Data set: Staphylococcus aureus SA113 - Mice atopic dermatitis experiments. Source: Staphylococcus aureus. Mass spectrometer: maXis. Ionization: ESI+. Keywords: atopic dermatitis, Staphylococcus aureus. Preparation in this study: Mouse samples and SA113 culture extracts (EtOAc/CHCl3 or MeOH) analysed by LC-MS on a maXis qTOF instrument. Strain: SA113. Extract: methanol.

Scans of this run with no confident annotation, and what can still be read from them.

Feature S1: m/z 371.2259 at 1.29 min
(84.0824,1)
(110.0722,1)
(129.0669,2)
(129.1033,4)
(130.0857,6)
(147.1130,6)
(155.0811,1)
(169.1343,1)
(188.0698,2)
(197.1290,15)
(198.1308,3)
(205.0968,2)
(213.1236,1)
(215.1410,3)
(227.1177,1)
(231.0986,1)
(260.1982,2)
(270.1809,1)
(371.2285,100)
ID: Ion C17H31N4O5+, likely [M+H]+ of C17H30N4O5; structure open.
Peak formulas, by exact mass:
84.0824 = C5H10N+
110.0722 = C5H8N3+
129.0669 = C5H9N2O2+
129.1033 = C6H13N2O+
130.0857 = C6H12NO2+
147.1130 = C6H15N2O2+
155.0811 = C7H11N2O2+
169.1343 = C9H17N2O+
197.1290 = C10H17N2O2+
213.1236 = C10H17N2O3+
215.1410 = C10H19N2O3+
227.1177 = C14H15N2O+
231.0986 = C9H15N2O5+
260.1982 = C12H26N3O3+
270.1809 = C13H24N3O3+
371.2285 = C17H31N4O5+ (precursor)
Possible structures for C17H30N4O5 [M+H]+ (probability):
Pyroglutamylisoleucyllysine, CCC(C)C(NC(=O)C1CCC(=O)N1)C(=O)NC(CCCCN)C(=O)O 0.11
PyroGlu-Leu-Lys, CC(C)CC(NC(=O)C1CCC(=O)N1)C(=O)NC(CCCCN)C(=O)O 0.11
other 0.78

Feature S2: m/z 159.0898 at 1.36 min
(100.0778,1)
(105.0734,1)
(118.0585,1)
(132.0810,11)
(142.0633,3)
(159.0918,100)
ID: Ion C10H11N2+, likely [M+H]+ of C10H10N2; structure open.
Peak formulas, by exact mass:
132.0810 = C9H10N+ loss of HCN
159.0918 = C10H11N2+ (precursor)
Possible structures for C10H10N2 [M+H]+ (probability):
1,5-Naphthalenediamine, Nc1cccc2c(N)cccc12 0.34
1,2,3,4-tetrahydropyrrolo[2,3-b]indole, c1ccc2c3c([nH]c2c1)NCC3 0.11
2-(1H-indol-3-yl)ethanimine, N=CCc1c[nH]c2ccccc12 0.06
other 0.49

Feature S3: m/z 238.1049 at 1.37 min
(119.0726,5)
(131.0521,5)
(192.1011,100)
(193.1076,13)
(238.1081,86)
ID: Ion C12H16NO4+, likely [M+H]+ of C12H15NO4; structure open.
Peak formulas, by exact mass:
192.1011 = C11H14NO2+ loss of CH2O2
238.1081 = C12H16NO4+ (precursor)

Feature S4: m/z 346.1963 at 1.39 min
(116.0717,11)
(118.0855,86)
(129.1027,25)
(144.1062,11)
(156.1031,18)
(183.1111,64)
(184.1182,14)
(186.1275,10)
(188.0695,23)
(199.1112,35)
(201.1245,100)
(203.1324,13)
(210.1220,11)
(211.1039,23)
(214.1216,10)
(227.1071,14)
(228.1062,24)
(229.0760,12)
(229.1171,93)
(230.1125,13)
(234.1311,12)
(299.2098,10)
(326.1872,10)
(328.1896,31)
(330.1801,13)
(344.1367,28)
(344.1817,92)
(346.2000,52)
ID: Neutral losses: H2O to 328.1896. Small ions: 118.0855 C5H12NO2+, 116.0717 C5H10NO2+. Formula: undetermined. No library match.

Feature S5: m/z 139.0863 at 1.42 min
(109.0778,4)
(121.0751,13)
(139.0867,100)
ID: Best ion formula, uncertain: C7H11N2O+.
Peak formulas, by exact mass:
109.0778 = C6H9N2+ loss of CH2O
121.0751 = C7H9N2+ loss of H2O
139.0867 = C7H11N2O+ (precursor)

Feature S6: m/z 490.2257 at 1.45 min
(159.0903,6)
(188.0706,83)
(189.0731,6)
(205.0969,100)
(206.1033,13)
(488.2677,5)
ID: Best ion formula, uncertain: C23H32N5O7+.
Peak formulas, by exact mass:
188.0706 = C11H10NO2+
205.0969 = C11H13N2O2+

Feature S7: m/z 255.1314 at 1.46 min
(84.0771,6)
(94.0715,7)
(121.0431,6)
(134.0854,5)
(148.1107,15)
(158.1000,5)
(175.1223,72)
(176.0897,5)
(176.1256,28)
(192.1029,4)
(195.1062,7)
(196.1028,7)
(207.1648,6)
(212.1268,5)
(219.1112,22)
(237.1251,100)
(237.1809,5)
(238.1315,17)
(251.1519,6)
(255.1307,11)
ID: Likely pyrraline, NC(CCCCn1c(C=O)ccc1CO)C(=O)O or a close isomer (C12H18N2O4, [M+H]+).
Peak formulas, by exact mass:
175.1223 = C11H15N2+ loss of CH4O4
192.1029 = C11H14NO2+ loss of CH5NO2
212.1268 = C11H18NO3+ loss of HNCO
219.1112 = C12H15N2O2+ loss of 2 H2O
237.1251 = C12H17N2O3+ loss of H2O
Possible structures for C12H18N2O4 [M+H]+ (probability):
pyrraline, NC(CCCCn1c(C=O)ccc1CO)C(=O)O 0.43
other 0.57

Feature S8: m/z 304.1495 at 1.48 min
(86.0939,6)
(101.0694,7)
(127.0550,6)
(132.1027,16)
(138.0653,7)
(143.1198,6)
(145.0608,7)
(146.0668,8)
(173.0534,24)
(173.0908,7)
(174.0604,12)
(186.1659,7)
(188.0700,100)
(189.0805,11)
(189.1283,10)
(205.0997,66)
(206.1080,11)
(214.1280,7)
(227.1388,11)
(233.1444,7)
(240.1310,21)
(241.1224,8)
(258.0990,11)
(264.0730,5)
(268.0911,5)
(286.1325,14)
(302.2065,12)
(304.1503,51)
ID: Best ion formula, uncertain: C12H22N3O6+. The call may need more than this one scan.
Peak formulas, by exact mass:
127.0550 = C10H7+
132.1027 = C6H14NO2+
138.0653 = C6H8N3O+
143.1198 = C7H15N2O+
145.0608 = C5H9N2O3+
173.0908 = C7H13N2O3+
188.0700 = C11H10NO2+
205.0997 = C11H13N2O2+ loss of CH9NO4
227.1388 = C11H19N2O3+ loss of CH3NO3
258.0990 = C11H16NO6+ loss of CH6N2
304.1503 = C12H22N3O6+ (precursor)
Possible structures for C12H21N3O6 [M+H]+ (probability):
Nicotianamine, NC(CCNC(CCN1CCC1C(=O)O)C(=O)O)C(=O)O 0.26
other 0.74

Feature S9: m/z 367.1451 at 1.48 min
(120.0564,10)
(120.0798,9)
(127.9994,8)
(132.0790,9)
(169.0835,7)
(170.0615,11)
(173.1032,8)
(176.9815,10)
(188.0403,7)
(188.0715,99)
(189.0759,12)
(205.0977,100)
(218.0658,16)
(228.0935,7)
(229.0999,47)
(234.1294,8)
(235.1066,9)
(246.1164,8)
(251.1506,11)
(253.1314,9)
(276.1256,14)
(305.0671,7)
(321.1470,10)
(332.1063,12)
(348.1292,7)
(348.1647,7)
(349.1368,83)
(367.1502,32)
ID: Ion C17H23N2O7+, likely [M+H]+ of C17H22N2O7; structure open. This scan alone may not settle the call.
Peak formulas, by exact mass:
120.0798 = C8H10N+
127.9994 = C4H2NO4+
169.0835 = C4H13N2O5+
170.0615 = C11H8NO+
188.0715 = C11H10NO2+
205.0977 = C11H13N2O2+
218.0658 = C8H12NO6+
229.0999 = C13H13N2O2+
235.1066 = C12H15N2O3+
276.1256 = C15H18NO4+ loss of C2H5NO3
321.1470 = C16H21N2O5+ loss of CH2O2
349.1368 = C17H21N2O6+ loss of H2O
367.1502 = C17H23N2O7+ (precursor)

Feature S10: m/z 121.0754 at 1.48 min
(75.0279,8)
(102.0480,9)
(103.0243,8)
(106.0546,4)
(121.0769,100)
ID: Best ion formula, uncertain: C7H9N2+.

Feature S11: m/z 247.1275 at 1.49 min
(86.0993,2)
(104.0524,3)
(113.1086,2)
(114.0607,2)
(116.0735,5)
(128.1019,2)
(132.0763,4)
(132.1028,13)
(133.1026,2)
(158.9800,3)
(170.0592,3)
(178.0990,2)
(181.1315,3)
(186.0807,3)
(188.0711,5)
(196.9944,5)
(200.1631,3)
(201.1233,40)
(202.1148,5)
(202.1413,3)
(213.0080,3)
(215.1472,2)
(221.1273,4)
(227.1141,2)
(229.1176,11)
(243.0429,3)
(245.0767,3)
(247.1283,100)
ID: Neutral losses: H2O to 229.1176, CH2O2 to 201.1233. Formula candidates: C10H19N2O5+ (score 0.53, explains 38%). The first would be C10H18N2O5 as [M+H]+. Under C10H19N2O5+: fragment formulas: 229.1176 C10H17N2O4+, 201.1233 C9H17N2O3+, 132.1028 C6H14NO2+, 113.1086 C6H13N2+. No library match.

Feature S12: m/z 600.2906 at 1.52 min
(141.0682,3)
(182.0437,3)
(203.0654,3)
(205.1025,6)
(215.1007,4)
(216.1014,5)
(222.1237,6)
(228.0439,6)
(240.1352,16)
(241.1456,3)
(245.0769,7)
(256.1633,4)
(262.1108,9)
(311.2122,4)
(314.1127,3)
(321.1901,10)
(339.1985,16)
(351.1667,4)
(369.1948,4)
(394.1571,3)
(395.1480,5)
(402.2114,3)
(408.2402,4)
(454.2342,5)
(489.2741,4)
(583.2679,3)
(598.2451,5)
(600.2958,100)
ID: Neutral losses: NH3 to 583.2679, C6H10O4 to 454.2342. Formula candidates: C29H47NO10P+ (score 0.23, explains 91%). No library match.

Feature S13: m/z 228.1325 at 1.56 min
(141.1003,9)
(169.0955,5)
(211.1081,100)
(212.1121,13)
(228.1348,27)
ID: Ion C10H18N3O3+, likely [M+H]+ of C10H17N3O3; structure open. Class: Carboxylic acids and derivatives. This scan alone may not settle the call.
Peak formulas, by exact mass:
211.1081 = C10H15N2O3+ loss of NH3
228.1348 = C10H18N3O3+ (precursor)
Possible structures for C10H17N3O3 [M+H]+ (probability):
Cordycedipeptide A, CCC(C)C1NC(=O)C(CC(N)=O)NC1=O 0.35
CC(C)CC1NC(=O)C(CC(N)=O)NC1=O 0.18
other 0.47

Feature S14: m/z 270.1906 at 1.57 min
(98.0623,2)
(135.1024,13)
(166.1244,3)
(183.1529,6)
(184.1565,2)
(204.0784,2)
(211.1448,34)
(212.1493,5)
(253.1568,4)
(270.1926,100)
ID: Ion C12H24N5O2+, likely [M+H]+ of C12H23N5O2; structure open. This scan alone may not settle the call.
Peak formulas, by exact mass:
166.1244 = C10H16NO+
211.1448 = C11H19N2O2+ loss of CH5N3
270.1926 = C12H24N5O2+ (precursor)
Possible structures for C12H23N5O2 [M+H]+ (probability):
cyclo(L-Leu-Arg), CC(C)CC1NC(=O)C(CCCNC(=N)N)NC1=O 0.33
CCC(C)C1NC(=O)C(CCCNC(=N)N)NC1=O (in silico) 0.07
other 0.60

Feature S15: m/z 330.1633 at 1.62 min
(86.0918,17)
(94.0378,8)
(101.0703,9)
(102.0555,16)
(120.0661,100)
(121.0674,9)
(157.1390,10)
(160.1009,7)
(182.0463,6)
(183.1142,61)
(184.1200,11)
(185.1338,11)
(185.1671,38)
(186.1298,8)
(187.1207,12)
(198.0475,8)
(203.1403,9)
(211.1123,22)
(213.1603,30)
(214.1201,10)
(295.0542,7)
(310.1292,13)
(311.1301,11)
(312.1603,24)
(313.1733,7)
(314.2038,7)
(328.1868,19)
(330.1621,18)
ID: Best ion formula, uncertain: C14H24N3O6+.
Peak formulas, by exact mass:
101.0703 = C4H9N2O+
102.0555 = C4H8NO2+
120.0661 = C4H10NO3+
182.0463 = C8H8NO4+
183.1142 = C9H15N2O2+
185.1671 = C10H21N2O+
186.1298 = C13H16N+
203.1403 = C9H19N2O3+
213.1603 = C11H21N2O2+
214.1201 = C9H16N3O3+

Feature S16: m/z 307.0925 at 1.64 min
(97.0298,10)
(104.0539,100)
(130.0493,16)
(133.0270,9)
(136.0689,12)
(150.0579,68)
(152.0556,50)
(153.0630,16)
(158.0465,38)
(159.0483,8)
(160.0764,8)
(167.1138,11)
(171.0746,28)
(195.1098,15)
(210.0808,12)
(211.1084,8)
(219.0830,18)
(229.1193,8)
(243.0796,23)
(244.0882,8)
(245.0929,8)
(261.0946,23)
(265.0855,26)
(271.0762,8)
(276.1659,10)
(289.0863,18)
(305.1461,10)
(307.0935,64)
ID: Best ion formula, uncertain: C11H19N2O6S+.
Peak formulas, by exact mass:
97.0298 = C5H5O2+
104.0539 = C4H10NS+
130.0493 = C5H8NO3+
150.0579 = C5H12NO2S+
152.0556 = C4H10NO5+
158.0465 = C6H8NO4+
160.0764 = C10H10NO+
210.0808 = C7H16NO4S+ loss of C4H3NO2
211.1084 = C10H15N2O3+ loss of CH4O3S
229.1193 = C10H17N2O4+ loss of CH2O2S
243.0796 = C10H15N2O3S+ loss of CH2O2 + H2O
265.0855 = C9H17N2O5S+ loss of C2H2O
271.0762 = C11H15N2O4S+ loss of 2 H2O
289.0863 = C11H17N2O5S+ loss of H2O
307.0935 = C11H19N2O6S+ (precursor)
Possible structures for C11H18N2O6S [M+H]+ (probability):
CSCCC(NC(=O)C(CC(=O)O)NC(C)=O)C(=O)O 0.33
other 0.67

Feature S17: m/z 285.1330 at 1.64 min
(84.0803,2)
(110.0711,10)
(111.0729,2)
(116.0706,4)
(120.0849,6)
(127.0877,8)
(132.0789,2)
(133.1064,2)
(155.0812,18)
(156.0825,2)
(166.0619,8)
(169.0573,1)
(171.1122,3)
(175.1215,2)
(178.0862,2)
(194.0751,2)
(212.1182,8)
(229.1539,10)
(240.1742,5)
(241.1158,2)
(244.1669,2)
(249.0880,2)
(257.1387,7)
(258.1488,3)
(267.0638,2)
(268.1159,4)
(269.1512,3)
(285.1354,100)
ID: Neutral losses: CO to 257.1387. Small ions: 116.0706 C5H10NO2+, 84.0803 C5H10N+. Formula: undetermined. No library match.

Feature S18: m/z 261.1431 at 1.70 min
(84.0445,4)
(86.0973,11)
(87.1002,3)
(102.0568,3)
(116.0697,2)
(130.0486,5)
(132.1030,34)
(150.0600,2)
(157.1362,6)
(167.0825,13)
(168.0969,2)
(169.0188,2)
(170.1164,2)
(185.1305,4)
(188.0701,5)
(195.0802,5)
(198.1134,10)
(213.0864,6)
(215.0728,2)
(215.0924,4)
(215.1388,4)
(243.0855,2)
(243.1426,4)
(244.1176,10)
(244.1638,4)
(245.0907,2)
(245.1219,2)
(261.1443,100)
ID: Tentatively gamma-Glutamylleucine, CC(C)CC(NC(=O)CCC(N)C(=O)O)C(=O)O or a related isomer (C11H20N2O5, [M+H]+).
Peak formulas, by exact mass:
84.0445 = C4H6NO+
86.0973 = C5H12N+
102.0568 = C4H8NO2+
116.0697 = C5H10NO2+
130.0486 = C5H8NO3+
132.1030 = C6H14NO2+
167.0825 = C8H11N2O2+ loss of C3H10O3
170.1164 = C9H16NO2+ loss of C2H5NO3
185.1305 = C9H17N2O2+ loss of C2H4O3
198.1134 = C10H16NO3+ loss of CH5NO2
213.0864 = C9H13N2O4+ loss of C2H8O
215.0924 = C10H15O5+ loss of CH6N2
215.1388 = C10H19N2O3+ loss of CH2O2
244.1176 = C11H18NO5+ loss of NH3
261.1443 = C11H21N2O5+ (precursor)
Possible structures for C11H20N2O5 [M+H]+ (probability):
gamma-Glutamylleucine, CC(C)CC(NC(=O)CCC(N)C(=O)O)C(=O)O 0.22
gamma-Glu-Ile, CCC(C)C(NC(=O)CCC(N)C(=O)O)C(=O)O 0.13
2-[[(4S)-4-amino-4-carboxybutanoyl]amino]hexanoic acid, CCCCC(NC(=O)CCC(N)C(=O)O)C(=O)O 0.07
other 0.58

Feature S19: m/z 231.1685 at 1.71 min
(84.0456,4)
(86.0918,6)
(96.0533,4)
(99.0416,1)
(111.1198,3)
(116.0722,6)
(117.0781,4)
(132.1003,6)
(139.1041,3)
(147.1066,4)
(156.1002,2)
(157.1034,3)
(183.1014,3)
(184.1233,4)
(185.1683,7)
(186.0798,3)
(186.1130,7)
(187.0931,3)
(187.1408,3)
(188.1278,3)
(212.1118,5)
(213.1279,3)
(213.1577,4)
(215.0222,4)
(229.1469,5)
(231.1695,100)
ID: Best ion formula, uncertain: C11H23N2O3+.
